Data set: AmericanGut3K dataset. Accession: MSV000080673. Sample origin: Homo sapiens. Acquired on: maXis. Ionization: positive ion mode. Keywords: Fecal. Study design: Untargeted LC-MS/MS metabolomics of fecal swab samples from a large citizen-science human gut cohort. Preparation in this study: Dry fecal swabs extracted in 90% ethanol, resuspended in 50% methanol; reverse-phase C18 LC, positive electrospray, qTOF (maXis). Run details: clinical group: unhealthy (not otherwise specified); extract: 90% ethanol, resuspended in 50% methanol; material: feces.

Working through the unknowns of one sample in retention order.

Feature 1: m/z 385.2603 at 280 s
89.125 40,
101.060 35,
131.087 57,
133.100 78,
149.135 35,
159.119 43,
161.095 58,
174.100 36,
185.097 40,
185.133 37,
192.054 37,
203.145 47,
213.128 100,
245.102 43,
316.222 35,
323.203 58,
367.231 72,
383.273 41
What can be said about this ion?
Small ions: 133.100 C10H13+, 101.060 C5H9O2+.

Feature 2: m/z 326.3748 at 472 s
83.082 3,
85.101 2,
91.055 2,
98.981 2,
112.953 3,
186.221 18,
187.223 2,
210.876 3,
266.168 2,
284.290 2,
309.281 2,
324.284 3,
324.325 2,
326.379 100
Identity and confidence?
Small ions: 91.055 C7H7+, 85.101 C6H13+.

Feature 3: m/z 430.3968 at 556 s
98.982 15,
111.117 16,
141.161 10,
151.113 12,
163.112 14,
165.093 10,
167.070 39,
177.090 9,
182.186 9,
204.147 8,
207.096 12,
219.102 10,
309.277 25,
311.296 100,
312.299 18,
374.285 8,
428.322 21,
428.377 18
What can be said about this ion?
Small ions: 163.112 C11H15O+, 111.117 C8H15+.

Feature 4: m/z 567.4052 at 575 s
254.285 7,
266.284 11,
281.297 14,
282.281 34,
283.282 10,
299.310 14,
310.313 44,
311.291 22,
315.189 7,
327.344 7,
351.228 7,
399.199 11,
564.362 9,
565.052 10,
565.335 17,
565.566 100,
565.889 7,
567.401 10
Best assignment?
No annotation.

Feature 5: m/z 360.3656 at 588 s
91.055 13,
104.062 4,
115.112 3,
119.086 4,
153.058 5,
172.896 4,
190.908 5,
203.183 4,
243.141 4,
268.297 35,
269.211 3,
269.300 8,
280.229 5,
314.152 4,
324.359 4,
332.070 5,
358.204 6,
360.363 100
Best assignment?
Small ions: 119.086 C9H11+, 91.055 C7H7+.

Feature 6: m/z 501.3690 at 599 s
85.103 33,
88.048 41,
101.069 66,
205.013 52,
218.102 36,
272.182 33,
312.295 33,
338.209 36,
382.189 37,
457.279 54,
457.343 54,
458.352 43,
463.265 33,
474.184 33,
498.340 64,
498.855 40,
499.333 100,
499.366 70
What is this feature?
Unknown.

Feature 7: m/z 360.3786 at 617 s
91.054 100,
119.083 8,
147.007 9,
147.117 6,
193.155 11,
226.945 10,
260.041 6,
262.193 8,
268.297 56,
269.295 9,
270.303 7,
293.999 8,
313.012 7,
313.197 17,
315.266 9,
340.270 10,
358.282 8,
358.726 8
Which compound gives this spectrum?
Small ions: 147.117 C11H15+, 91.054 C7H7+.

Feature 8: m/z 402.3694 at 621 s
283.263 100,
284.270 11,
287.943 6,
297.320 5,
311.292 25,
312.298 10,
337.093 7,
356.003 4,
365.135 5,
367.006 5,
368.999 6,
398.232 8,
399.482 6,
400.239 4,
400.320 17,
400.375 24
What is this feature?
Formula candidates: C22H48N3O3+ (score 0.14, explains 38%).

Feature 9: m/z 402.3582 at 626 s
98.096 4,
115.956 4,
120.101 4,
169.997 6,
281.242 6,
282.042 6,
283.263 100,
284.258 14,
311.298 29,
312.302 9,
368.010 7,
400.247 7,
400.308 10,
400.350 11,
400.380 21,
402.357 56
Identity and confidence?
Ion formula probably C23H48NO4+.
Fragment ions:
  m/z 98.096 C6H12N+
  m/z 120.101 C5H14NO2+
  m/z 283.263 C18H35O2+
  m/z 284.258 C17H34NO2+
  m/z 402.357 C23H48NO4+ (precursor)

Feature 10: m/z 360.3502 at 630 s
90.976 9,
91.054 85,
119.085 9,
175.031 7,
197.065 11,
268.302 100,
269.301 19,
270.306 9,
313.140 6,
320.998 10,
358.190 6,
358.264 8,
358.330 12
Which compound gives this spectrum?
Small ions: 119.085 C9H11+, 91.054 C7H7+.
